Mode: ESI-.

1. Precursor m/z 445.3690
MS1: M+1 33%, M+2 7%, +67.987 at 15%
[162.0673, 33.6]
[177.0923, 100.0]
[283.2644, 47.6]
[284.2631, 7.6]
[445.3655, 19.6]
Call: [M-H]- of C29H50O3; a weak lead is Tocopherylquinone, CC1=C(C)C(=O)C(CCC(C)(O)CCCC(C)CCCC(C)CCCC(C)C)=C(C)C1=O or something close to it. RT 599 s.
Structure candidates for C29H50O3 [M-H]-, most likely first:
- Tocopherylquinone, CC1=C(C)C(=O)C(CCC(C)(O)CCCC(C)CCCC(C)CCCC(C)C)=C(C)C1=O 53%
- other 47%
Peaks:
- 177.0923: C11H13O2-
- 283.2644: C18H35O2-
- 445.3655: C29H49O3- (precursor)

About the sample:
Species: Asparagopsis taxiformis
Instrument: Bruker timsTOF
Study design: Seasonal survey of the red alga Asparagopsis taxiformis at Mediterranean sites, linking metabolite profiles to season and seawater temperature. Extracts of gametophytes were separated into crude and vacuum liquid chromatography fractions and profiled by LC-MS/MS.
Preparation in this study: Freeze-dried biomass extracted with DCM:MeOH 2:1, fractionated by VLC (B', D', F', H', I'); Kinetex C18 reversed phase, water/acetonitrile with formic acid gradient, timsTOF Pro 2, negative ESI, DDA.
Material: gametophyte thalli
Time: Winter
Sampling year: 2022
Sample: temp: 21
Data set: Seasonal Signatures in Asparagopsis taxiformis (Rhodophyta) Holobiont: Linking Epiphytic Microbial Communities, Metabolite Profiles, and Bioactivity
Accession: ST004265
